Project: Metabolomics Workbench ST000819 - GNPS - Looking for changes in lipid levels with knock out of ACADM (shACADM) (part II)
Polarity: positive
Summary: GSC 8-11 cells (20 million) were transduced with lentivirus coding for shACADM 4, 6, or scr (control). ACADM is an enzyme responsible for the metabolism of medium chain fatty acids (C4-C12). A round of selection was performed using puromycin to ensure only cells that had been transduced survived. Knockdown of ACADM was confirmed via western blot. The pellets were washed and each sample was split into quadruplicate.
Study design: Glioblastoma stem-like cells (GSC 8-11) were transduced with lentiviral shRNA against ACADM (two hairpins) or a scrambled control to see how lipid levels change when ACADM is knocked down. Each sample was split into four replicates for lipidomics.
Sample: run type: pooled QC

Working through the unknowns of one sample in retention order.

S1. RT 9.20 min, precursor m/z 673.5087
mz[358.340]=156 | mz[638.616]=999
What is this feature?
Reads as inorganic or metal-containing ion. A better scan would help confirm this.

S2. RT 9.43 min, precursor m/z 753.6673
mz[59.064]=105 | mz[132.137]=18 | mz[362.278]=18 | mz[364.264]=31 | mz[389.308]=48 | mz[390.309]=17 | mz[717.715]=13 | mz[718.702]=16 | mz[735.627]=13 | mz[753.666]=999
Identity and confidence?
Best ion formula, uncertain: C45H89N2O6+. This ion alone may not settle the call.

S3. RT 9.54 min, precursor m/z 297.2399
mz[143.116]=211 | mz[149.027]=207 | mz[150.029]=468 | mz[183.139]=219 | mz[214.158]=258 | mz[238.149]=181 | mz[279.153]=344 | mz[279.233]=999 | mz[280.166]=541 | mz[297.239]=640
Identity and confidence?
Best ion formula, uncertain: C18H33O3+. This spectrum alone may not be enough to confirm it.

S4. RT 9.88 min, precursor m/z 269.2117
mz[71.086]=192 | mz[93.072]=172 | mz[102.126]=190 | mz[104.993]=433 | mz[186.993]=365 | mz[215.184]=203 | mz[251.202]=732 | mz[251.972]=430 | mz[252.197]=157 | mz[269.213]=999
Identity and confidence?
Losses from the precursor: H2O to 251.202. Best ion formula, uncertain: C16H29O3+.

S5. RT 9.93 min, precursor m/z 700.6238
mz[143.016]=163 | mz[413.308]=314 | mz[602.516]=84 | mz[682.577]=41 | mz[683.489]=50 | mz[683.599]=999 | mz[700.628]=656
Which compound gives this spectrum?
Losses from the precursor: NH3 to 683.599. [M+NH4]+ of C42H82O4S; a weak lead is octadecyl 3-(3-octadecoxy-3-oxopropyl)sulfanylpropanoate, CCCCCCCCCCCCCCCCCCOC(=O)CCSCCC(=O)OCCCCCCCCCCCCCCCCCC or something close to it.
Possible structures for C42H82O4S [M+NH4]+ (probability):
0.52 octadecyl 3-(3-octadecoxy-3-oxopropyl)sulfanylpropanoate, CCCCCCCCCCCCCCCCCCOC(=O)CCSCCC(=O)OCCCCCCCCCCCCCCCCCC
0.11 CC(C)CCCCCCCCCCCCCCCOC(=O)CCSCCC(=O)OCCCCCCCCCCCCCCCC(C)C
0.37 none of these

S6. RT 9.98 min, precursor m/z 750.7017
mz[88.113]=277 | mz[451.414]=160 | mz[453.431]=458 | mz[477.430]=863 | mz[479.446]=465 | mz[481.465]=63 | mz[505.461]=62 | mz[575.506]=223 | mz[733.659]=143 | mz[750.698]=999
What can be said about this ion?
By mass alone: 88.113 C5H14N+. Formula candidates: C47H92NO5+ (75% of fragment height). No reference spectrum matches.

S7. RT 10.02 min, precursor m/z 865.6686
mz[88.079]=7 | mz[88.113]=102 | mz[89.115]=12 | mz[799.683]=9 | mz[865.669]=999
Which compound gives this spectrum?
Best ion formula, uncertain: C53H94KO6+. This ion alone may not settle the call.

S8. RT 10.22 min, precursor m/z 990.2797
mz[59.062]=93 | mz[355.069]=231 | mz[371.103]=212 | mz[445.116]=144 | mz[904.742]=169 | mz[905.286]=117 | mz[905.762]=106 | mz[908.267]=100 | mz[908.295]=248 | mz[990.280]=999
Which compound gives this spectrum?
Reads as siloxane background ion. A better scan would help confirm this.

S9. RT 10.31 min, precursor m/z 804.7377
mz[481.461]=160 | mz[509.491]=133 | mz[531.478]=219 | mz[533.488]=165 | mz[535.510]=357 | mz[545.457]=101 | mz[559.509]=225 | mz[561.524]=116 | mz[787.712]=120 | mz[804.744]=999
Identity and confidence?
Losses from the precursor: NH3 to 787.712. Best ion formula, uncertain: C51H98NO5+. A better scan would help confirm this.

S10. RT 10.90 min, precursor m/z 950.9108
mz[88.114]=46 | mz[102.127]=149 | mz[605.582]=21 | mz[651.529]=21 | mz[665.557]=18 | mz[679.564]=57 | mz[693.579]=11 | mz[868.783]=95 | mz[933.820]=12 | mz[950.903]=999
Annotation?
By mass alone: 102.127 C6H16N+. No confident formula. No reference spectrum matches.

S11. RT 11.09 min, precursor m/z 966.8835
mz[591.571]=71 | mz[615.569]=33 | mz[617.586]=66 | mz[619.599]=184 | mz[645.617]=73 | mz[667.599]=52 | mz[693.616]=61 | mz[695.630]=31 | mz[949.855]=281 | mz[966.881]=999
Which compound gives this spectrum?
Losses from the precursor: NH3 to 949.855. Best ion formula, uncertain: C63H116NO5+. This ion alone may not settle the call.

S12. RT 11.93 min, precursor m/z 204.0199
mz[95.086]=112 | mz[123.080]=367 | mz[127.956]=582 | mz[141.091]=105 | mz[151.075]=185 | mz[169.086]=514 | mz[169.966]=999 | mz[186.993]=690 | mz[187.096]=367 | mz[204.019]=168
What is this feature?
Losses from the precursor: NH3 to 186.993. No confident formula. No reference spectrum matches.

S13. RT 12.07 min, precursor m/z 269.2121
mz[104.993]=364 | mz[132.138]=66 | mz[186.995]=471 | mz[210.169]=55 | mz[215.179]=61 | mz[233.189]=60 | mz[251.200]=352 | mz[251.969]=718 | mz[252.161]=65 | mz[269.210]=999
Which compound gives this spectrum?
Losses from the precursor: H2O to 251.200. By mass alone: 132.138 C7H18NO+. No confident formula. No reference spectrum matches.

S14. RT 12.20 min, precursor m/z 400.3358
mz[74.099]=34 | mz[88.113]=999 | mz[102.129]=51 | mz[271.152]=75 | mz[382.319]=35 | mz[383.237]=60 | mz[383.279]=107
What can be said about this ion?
By mass alone: 102.129 C6H16N+, 88.113 C5H14N+. No confident formula. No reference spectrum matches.

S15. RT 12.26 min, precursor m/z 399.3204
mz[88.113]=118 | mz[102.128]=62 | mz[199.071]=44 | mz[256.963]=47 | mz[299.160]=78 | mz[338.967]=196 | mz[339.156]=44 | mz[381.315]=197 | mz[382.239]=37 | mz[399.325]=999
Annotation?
By mass alone: 102.128 C6H16N+, 88.113 C5H14N+. No confident formula. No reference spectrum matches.

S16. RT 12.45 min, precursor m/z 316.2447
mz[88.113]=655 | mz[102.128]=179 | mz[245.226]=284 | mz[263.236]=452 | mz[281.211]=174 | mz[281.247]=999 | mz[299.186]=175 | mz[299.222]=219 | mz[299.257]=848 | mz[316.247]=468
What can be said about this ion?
By mass alone: 102.128 C6H16N+, 88.113 C5H14N+. No confident formula. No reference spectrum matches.

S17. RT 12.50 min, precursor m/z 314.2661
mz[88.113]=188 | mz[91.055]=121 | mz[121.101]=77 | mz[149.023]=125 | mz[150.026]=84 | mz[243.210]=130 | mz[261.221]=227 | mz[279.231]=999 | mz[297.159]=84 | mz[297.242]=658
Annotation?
C18H36NO3+; most likely C18H32O3 as [M+NH4]+. No structure assigned.

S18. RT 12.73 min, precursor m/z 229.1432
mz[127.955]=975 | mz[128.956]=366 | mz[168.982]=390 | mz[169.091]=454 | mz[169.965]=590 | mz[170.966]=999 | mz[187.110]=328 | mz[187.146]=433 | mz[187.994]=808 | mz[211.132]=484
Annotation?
Losses from the precursor: H2O to 211.132. No confident formula. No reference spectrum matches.

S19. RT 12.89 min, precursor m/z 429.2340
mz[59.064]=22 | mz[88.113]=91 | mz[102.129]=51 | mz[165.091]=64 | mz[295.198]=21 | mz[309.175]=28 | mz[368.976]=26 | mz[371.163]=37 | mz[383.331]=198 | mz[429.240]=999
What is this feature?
By mass alone: 102.129 C6H16N+, 88.113 C5H14N+. No confident formula. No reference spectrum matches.

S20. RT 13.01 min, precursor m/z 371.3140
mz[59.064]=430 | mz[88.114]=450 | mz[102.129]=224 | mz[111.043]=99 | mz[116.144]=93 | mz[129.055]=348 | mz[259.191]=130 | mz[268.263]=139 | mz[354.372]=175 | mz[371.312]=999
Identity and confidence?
Best ion formula, uncertain: C22H43O4+.

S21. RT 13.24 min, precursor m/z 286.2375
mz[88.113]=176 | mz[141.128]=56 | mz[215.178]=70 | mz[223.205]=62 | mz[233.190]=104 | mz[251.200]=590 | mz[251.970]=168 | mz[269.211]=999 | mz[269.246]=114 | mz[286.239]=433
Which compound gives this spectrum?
Losses from the precursor: NH3 to 269.211, H2O + NH3 to 251.200. Best ion formula, uncertain: C16H32NO3+.

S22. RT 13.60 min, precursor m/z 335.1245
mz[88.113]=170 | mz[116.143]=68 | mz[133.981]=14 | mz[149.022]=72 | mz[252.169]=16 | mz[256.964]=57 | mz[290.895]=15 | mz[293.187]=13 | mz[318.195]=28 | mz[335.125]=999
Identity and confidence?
By mass alone: 116.143 C7H18N+, 88.113 C5H14N+. No confident formula. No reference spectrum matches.

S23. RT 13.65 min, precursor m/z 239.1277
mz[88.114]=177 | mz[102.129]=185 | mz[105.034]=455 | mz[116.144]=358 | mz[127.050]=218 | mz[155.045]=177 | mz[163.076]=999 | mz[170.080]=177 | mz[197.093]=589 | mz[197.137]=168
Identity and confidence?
By mass alone: 102.129 C6H16N+. No confident formula. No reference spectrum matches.

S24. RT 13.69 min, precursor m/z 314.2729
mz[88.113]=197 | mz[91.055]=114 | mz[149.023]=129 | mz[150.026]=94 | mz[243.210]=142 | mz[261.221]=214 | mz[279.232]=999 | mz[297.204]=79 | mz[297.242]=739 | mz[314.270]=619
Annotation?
By mass alone: 91.055 C7H7+, 88.113 C5H14N+. No confident formula. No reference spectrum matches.

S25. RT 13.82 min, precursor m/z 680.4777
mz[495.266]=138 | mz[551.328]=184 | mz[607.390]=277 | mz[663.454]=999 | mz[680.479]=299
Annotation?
Losses from the precursor: NH3 to 663.454. [M+NH4]+ of C42H63O4P; probably Tris(2,4-di-tert-butylphenyl)phosphate, CC(C)(C)c1ccc(OP(=O)(Oc2ccc(C(C)(C)C)cc2C(C)(C)C)Oc2ccc(C(C)(C)C)cc2C(C)(C)C)c(C(C)(C)C)c1 or a near isomer. Class: Organic phosphoric acids and derivatives.
Possible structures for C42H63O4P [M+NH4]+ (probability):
0.36 Tris(2,4-di-tert-butylphenyl)phosphate, CC(C)(C)c1ccc(OP(=O)(Oc2ccc(C(C)(C)C)cc2C(C)(C)C)Oc2ccc(C(C)(C)C)cc2C(C)(C)C)c(C(C)(C)C)c1
0.04 tris(3,5-ditert-butylphenyl) phosphate, CC(C)(C)c1cc(OP(=O)(Oc2cc(C(C)(C)C)cc(C(C)(C)C)c2)Oc2cc(C(C)(C)C)cc(C(C)(C)C)c2)cc(C(C)(C)C)c1
0.60 none of these

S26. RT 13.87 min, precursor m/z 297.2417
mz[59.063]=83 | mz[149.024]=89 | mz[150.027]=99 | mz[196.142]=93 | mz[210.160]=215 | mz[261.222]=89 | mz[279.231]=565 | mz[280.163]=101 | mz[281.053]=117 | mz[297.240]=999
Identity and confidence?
Losses from the precursor: H2O to 279.231, 2 H2O to 261.222. Best ion formula, uncertain: C18H33O3+. This ion alone may not settle the call.

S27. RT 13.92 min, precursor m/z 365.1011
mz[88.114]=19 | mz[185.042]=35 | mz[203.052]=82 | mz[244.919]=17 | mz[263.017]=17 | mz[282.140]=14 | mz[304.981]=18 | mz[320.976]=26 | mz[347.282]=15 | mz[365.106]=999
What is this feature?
No confident formula. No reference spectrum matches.

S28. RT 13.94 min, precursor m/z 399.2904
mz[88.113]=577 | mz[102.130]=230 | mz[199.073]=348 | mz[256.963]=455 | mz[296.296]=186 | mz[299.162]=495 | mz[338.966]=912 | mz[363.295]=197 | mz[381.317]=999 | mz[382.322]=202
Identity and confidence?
No confident formula. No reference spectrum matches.

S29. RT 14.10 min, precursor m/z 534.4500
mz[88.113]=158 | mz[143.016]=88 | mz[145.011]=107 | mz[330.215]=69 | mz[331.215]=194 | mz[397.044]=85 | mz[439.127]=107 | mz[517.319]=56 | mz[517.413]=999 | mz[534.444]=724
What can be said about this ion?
By mass alone: 88.113 C5H14N+. Formula candidates: C33H60NO4+ (35% of fragment height). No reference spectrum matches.

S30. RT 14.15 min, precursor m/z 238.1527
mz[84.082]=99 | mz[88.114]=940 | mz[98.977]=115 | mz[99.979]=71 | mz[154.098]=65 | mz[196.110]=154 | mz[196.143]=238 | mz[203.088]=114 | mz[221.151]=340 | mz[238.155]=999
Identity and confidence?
Losses from the precursor: C2H2O to 196.143. By mass alone: 84.082 C5H10N+. No confident formula. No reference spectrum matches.

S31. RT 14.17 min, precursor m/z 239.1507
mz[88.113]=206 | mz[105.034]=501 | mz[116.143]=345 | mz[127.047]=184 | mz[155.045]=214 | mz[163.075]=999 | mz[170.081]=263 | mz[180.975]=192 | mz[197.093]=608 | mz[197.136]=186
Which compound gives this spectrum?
By mass alone: 116.143 C7H18N+. No confident formula. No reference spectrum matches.

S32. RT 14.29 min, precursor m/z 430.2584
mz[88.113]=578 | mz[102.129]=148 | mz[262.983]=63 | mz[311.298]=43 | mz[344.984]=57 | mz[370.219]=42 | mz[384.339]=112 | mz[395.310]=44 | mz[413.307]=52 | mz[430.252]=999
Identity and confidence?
By mass alone: 102.129 C6H16N+, 88.113 C5H14N+. Formula candidates: C25H36NO5+ (32% of fragment height). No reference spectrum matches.

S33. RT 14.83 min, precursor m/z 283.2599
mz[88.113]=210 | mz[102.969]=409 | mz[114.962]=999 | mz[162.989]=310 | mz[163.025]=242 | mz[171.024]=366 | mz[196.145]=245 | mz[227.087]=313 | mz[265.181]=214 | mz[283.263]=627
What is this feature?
No confident formula. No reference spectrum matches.

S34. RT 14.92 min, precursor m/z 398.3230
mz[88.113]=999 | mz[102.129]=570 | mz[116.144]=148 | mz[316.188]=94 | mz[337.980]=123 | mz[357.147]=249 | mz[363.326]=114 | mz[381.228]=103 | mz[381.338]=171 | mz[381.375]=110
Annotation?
By mass alone: 116.144 C7H18N+, 102.129 C6H16N+, 88.113 C5H14N+. Formula candidates: C23H44NO4+ (41% of fragment height). The first would be C23H43NO4 as [M+H]+. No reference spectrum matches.
